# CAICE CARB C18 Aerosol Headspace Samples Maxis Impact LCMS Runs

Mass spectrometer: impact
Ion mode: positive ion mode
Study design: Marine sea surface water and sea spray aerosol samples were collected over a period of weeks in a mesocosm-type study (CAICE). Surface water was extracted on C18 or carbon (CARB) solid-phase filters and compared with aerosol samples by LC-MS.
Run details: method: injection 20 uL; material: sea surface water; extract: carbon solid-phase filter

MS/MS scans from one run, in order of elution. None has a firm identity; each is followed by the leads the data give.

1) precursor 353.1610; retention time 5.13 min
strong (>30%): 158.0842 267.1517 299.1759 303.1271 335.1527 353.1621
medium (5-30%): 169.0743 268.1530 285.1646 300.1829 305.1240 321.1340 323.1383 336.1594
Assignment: Mass differences fit H2O to 335.1527, CH4O to 321.1340.

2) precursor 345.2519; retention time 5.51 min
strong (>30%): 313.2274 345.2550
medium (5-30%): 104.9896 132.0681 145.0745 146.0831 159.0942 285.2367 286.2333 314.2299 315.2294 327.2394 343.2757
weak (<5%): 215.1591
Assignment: Tentative composition C21H33N2O2+.
Fragment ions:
345.2550 = C21H33N2O2+ (precursor)
327.2394 = C21H31N2O+ (H2O lost)
313.2274 = C20H29N2O+ (CH4O lost)
145.0745 = C9H9N2+

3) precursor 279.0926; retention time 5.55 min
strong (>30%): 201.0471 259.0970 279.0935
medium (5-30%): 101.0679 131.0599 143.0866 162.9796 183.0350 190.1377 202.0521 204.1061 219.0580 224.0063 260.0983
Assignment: Tentatively Triphenylphosphine oxide, O=P(c1ccccc1)(c1ccccc1)c1ccccc1 (C18H15OP, [M+H]+).

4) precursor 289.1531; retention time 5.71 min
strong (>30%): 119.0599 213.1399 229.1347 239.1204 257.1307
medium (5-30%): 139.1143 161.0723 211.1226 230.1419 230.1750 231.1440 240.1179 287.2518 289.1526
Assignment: C16H21N2O3+; most likely C16H20N2O3 as [M+H]+. No structure assigned.
Fragment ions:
289.1526 = C16H21N2O3+ (precursor)
257.1307 = C15H17N2O2+ (CH4O lost)
239.1204 = C15H15N2O+ (CH6O2 lost)
229.1347 = C14H17N2O+ (C2H4O2 lost)
213.1399 = C14H17N2+ (C2H4O3 lost)
211.1226 = C14H15N2+ (C2H6O3 lost)
161.0723 = C9H9N2O+
119.0599 = C7H7N2+

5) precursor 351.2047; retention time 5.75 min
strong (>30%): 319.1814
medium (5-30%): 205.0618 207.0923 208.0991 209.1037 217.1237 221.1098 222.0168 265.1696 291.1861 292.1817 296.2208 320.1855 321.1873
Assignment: C22H27N2O2+; most likely C22H26N2O2 as [M+H]+. No structure assigned.
Fragment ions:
319.1814 = C21H23N2O+ (CH4O lost)
291.1861 = C20H23N2+ (C2H4O2 lost)
265.1696 = C18H21N2+ (C4H6O2 lost)
221.1098 = C15H13N2+
217.1237 = C14H17O2+
207.0923 = C14H11N2+

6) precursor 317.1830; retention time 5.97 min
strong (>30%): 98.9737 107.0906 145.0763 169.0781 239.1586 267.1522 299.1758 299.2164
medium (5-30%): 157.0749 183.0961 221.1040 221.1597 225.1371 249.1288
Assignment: Mass differences fit H2O to 299.1758. Formula candidates: C18H25N2O3+ 0.47.

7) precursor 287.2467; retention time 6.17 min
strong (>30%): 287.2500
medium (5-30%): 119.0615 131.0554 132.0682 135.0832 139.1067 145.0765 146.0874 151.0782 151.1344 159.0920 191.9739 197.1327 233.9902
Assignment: Formula candidates: C19H31N2+ 0.18.

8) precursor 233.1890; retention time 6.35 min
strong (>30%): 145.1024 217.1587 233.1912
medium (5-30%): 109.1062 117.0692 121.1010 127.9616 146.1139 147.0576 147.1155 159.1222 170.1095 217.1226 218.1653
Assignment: Tentative composition C16H25O+.

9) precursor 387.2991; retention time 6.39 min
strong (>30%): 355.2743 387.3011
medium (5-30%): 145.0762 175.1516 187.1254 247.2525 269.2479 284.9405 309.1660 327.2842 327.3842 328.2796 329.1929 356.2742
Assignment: Mass differences fit CH4O to 355.2743. Formula candidates: C24H39N2O2+ 0.12.

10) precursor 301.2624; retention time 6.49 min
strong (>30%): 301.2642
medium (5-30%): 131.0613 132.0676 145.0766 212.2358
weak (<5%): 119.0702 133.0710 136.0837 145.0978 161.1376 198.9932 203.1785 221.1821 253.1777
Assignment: Formula candidates: C20H33N2+ 0.27.

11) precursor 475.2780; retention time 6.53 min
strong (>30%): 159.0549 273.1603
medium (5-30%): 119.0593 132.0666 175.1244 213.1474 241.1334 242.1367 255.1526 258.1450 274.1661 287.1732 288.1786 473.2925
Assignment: Formula candidates: C26H39N2O6+ 0.13.

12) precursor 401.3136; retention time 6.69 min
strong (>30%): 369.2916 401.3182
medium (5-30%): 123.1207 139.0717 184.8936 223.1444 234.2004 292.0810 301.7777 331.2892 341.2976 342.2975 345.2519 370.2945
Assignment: Mass differences fit CH4O to 369.2916, C4H8 to 345.2519, C2H4O2 to 341.2976. Formula candidates: C25H41N2O2+ 0.16.

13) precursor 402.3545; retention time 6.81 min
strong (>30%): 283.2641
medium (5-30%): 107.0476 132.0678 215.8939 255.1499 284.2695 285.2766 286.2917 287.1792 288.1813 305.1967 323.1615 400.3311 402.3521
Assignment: Formula candidates: C23H48NO4+ 0.10.

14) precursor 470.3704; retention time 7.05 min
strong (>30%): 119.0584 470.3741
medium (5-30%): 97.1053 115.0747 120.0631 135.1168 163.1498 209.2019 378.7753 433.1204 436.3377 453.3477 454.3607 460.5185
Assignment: Mass differences fit NH3 to 453.3477. Low-mass fragments fit 163.1498 C12H19+.

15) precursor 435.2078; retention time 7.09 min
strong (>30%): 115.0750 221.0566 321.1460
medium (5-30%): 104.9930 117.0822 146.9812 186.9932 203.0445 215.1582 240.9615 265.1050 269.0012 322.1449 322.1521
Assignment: Tentatively bis(2-butoxyethyl) 2-(4-oxobutoxy)ethyl phosphate, CCCCOCCOP(=O)(OCCOCCCC)OCCOCCCC=O (C18H37O8P, [M+Na]+). Class: Organic phosphoric acids and derivatives.
Chance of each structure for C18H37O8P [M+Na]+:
0.51 bis(2-butoxyethyl) 2-(4-oxobutoxy)ethyl phosphate, CCCCOCCOP(=O)(OCCOCCCC)OCCOCCCC=O
0.49 not listed
Fragment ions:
146.9812 = C2H5NaO4P+
115.0750 = C6H11O2+

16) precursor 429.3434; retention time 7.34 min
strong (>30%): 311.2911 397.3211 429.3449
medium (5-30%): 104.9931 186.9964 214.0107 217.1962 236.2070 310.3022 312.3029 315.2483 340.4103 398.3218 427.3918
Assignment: Mass differences fit CH4O to 397.3211.

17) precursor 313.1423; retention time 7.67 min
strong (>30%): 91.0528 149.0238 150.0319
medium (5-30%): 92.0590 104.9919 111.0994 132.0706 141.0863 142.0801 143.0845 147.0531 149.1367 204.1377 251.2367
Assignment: Tentatively Benzyl butyl phthalate, CCCCOC(=O)c1ccccc1C(=O)OCc1ccccc1 or a related isomer (C19H20O4, [M+H]+). Class: Benzene and substituted derivatives.
Chance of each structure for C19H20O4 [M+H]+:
0.57 Benzyl butyl phthalate, CCCCOC(=O)c1ccccc1C(=O)OCc1ccccc1
0.04 2-(1-phenylpentoxycarbonyl)benzoic acid, CCCCC(OC(=O)c1ccccc1C(=O)O)c1ccccc1
0.39 not listed
Fragment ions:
149.0238 = C8H5O3+
143.0845 = C11H11+
91.0528 = C7H7+

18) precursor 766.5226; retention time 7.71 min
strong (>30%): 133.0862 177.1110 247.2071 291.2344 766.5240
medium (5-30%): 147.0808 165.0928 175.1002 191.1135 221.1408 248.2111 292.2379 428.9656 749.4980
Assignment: Mass differences fit NH3 to 749.4980.

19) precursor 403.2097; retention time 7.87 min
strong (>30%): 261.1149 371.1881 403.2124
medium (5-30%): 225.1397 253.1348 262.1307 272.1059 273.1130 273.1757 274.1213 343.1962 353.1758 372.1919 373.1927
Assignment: Tentative composition C23H31O6+.
Fragment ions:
403.2124 = C23H31O6+ (precursor)
371.1881 = C22H27O5+ (CH4O lost)
353.1758 = C22H25O4+ (CH6O2 lost)
273.1130 = C16H17O4+
261.1149 = C15H17O4+

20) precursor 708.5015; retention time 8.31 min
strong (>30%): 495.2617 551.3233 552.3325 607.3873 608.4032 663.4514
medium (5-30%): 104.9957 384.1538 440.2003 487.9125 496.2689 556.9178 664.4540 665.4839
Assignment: Mass differences fit C2H7N to 663.4514. Formula candidates: C40H70NO9+ 0.24.

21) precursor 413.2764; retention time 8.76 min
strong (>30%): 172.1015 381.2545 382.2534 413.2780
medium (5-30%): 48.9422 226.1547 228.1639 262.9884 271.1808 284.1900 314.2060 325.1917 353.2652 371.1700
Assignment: Mass differences fit CH4O to 381.2545.

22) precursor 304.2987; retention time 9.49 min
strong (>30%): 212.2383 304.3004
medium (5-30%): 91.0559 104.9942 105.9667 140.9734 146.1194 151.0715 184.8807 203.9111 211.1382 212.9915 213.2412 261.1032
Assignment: Composition C21H38N+; not identified further. Some main peaks are unassigned, so the spectrum may be mixed.

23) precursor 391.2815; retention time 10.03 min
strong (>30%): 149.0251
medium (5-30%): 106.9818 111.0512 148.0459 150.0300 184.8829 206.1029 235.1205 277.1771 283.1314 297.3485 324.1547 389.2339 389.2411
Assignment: Tentative composition C24H39O4+. Class: Benzene and substituted derivatives.
Fragment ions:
277.1771 = C17H25O3+
149.0251 = C8H5O3+

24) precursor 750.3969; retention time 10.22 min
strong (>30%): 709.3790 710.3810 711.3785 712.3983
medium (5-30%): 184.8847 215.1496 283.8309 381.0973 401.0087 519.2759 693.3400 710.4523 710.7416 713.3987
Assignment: Formula candidates: C46H56NO8+ 0.12.

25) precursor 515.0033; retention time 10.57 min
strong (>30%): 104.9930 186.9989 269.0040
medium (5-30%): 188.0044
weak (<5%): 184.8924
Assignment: Probably not a sample metabolite as such: salt cluster ion, C12H18O12Na7+.
